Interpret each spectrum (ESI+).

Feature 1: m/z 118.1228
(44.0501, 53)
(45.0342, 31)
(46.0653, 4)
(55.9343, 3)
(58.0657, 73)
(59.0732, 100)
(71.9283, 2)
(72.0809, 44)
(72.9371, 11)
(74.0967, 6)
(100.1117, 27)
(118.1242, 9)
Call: [M+H]+ of C6H15NO, probably N,N-Diethylethanolamine, CCN(CC)CCO. Likely class: Organonitrogen compounds. Estimated probability 0.80.
Candidates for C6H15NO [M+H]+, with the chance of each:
- 80% N,N-Diethylethanolamine, CCN(CC)CCO
- 20% none of these
Assigned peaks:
- 44.0501 C2H6N+ loss of C4H10O
- 45.0342 C2H5O+ loss of C4H11N
- 46.0653 C2H8N+ loss of C4H8O
- 58.0657 C3H8N+ loss of C3H8O
- 72.0809 C4H10N+ loss of C2H6O
- 74.0967 C4H12N+ loss of C2H4O
- 100.1117 C6H14N+ loss of H2O

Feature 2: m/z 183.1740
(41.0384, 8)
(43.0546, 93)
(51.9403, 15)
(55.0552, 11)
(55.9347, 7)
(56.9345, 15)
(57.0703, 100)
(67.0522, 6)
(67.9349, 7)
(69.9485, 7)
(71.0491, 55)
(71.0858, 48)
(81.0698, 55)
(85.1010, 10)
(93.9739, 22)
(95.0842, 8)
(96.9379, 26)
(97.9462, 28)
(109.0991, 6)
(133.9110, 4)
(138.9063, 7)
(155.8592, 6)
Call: Likely Dodecanoic acid, CCCCCCCCCCCC(=O)O or a close isomer (C12H24O2, [M+H-H2O]+). Estimated probability 0.71.
Candidates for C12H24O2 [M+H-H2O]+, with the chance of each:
- 71% Dodecanoic acid, CCCCCCCCCCCC(=O)O
- 6% Octyl butyrate, CCCCCCCCOC(=O)CCC
- 4% Octyl isobutyrate, CCCCCCCCOC(=O)C(C)C
- 19% none of these
Assigned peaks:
- 41.0384 C3H5+
- 43.0546 C3H7+
- 57.0703 C4H9+
- 71.0491 C4H7O+
- 71.0858 C5H11+
- 81.0698 C6H9+
- 85.1010 C6H13+ loss of C6H10O

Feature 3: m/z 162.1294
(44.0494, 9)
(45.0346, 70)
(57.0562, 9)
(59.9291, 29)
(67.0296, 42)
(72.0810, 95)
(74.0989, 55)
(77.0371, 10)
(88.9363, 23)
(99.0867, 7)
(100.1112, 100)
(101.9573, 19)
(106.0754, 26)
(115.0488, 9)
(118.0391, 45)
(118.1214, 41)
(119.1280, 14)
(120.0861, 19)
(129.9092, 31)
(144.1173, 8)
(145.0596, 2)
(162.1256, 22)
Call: Low-mass fragments fit 100.1112 C6H14N+, 72.0810 C4H10N+, 44.0494 C2H6N+.

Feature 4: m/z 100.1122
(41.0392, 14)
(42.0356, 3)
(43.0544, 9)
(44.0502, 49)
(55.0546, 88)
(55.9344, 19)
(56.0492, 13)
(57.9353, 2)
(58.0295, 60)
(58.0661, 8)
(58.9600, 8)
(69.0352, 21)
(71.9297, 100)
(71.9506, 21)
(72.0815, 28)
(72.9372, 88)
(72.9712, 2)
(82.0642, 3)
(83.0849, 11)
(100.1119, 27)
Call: C6H14N+; most likely C6H13N as [M+H]+. No structure assigned. Some main peaks are unassigned, so the spectrum may be mixed.

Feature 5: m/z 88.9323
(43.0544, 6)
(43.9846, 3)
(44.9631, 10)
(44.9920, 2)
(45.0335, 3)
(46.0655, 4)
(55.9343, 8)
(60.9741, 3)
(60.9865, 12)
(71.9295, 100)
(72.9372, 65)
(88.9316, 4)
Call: Reads as inorganic or metal-containing ion. Estimated probability 0.80.

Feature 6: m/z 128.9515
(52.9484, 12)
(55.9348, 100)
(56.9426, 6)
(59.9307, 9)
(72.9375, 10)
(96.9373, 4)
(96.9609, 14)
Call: Reads as inorganic or metal-containing ion. Estimated probability 0.80.

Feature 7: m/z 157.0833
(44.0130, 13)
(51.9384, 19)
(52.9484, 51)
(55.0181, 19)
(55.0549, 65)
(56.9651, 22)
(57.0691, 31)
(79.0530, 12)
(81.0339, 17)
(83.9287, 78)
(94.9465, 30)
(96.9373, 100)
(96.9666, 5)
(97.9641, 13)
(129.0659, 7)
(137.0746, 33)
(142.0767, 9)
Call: Low-mass fragments fit 81.0339 C5H5O+, 57.0691 C4H9+.

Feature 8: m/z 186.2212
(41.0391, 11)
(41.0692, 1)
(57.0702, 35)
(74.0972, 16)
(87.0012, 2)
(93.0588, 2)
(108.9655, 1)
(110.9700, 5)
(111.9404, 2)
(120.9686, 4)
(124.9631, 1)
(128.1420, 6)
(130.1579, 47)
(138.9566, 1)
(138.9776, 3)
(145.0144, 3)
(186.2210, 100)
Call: Ion formula probably C12H28N+. The call may need more than this one scan. Estimated probability 0.84.
Assigned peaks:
- 41.0391 C3H5+
- 57.0702 C4H9+
- 74.0972 C4H12N+
- 130.1579 C8H20N+ loss of C4H8
- 186.2210 C12H28N+ (precursor)

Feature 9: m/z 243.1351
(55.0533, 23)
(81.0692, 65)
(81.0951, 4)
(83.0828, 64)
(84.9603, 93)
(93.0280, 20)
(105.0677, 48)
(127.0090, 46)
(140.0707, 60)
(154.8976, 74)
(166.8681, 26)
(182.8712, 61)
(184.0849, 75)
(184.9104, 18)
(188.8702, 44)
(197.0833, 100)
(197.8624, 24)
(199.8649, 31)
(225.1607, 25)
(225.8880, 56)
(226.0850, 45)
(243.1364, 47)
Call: Low-mass fragments fit 140.0707 C7H10NO2+, 81.0692 C6H9+, 55.0533 C4H7+.

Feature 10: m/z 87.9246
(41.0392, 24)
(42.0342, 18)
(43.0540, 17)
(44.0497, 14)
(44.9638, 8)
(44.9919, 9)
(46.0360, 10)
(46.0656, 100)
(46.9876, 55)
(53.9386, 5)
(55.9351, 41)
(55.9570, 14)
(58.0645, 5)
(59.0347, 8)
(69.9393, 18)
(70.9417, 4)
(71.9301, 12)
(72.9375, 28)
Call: Unknown.

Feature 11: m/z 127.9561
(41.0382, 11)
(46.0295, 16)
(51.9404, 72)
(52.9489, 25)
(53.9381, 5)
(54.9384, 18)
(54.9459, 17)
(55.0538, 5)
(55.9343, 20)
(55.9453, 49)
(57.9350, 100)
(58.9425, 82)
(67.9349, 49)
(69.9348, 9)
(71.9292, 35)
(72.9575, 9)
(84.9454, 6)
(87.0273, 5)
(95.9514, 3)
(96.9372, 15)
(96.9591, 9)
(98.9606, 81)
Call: Reads as inorganic or metal-containing ion. Estimated probability 0.80.

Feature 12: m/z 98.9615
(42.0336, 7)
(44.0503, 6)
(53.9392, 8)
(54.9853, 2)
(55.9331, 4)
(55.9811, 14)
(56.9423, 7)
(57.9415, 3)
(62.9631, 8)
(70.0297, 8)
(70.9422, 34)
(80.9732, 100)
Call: Reads as inorganic or metal-containing ion. Estimated probability 0.80.

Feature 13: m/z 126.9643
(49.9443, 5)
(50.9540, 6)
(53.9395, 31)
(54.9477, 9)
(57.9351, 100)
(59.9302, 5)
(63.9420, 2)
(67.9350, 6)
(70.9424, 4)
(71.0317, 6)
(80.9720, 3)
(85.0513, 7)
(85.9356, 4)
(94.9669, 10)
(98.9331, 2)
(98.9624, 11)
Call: Reads as inorganic or metal-containing ion. Estimated probability 0.80.

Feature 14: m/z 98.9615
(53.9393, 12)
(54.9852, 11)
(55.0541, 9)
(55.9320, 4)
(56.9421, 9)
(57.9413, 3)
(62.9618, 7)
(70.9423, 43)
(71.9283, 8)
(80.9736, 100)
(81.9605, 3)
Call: Reads as inorganic or metal-containing ion. Estimated probability 0.80.

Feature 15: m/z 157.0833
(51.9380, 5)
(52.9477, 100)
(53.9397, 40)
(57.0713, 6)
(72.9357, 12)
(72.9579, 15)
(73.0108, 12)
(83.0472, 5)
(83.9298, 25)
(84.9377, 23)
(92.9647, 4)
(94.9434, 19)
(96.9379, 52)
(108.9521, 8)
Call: Reads as inorganic or metal-containing ion. Estimated probability 0.80.

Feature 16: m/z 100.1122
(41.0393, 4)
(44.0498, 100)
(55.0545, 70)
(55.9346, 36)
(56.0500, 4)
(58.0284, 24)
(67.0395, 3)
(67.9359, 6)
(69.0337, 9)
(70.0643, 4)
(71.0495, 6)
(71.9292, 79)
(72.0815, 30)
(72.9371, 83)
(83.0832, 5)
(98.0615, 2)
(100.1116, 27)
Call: C6H14N+; most likely C6H13N as [M+H]+. No structure assigned.

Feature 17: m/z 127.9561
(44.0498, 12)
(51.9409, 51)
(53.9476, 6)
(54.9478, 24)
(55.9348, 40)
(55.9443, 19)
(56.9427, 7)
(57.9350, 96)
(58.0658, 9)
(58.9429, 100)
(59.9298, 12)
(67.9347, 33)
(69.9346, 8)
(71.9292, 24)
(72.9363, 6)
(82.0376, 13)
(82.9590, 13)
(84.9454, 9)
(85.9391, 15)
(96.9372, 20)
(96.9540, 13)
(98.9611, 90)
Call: Reads as inorganic or metal-containing ion. Estimated probability 0.80.

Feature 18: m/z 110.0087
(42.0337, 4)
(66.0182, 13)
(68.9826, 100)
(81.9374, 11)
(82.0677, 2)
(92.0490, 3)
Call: Reads as inorganic or metal-containing ion. Estimated probability 0.80.

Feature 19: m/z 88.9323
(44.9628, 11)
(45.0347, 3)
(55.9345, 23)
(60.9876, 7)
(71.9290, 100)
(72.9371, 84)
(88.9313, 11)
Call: Reads as inorganic or metal-containing ion. Estimated probability 0.80.

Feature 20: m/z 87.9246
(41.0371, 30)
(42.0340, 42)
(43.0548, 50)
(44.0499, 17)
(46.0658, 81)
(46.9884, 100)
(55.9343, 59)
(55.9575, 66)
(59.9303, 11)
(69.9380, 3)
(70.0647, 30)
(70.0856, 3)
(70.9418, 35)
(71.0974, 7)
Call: Precursor loses CO to 59.9303.

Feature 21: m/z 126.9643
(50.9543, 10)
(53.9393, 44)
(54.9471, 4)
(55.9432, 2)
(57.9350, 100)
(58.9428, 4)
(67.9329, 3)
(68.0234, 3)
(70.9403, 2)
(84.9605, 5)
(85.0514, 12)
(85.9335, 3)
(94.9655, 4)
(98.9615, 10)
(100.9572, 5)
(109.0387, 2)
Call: Reads as inorganic or metal-containing ion. Estimated probability 0.80.

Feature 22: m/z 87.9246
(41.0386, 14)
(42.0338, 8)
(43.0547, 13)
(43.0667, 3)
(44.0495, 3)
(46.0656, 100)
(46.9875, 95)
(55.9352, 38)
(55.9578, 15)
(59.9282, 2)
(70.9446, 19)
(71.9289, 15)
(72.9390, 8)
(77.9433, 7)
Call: No confident match or formula.

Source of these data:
Sample origin: Homo sapiens
Mass spectrometer: 6545 Q-TOF LC/MS
Title: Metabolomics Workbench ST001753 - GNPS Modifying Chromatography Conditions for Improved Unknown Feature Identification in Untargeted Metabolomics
Tags: GNPS
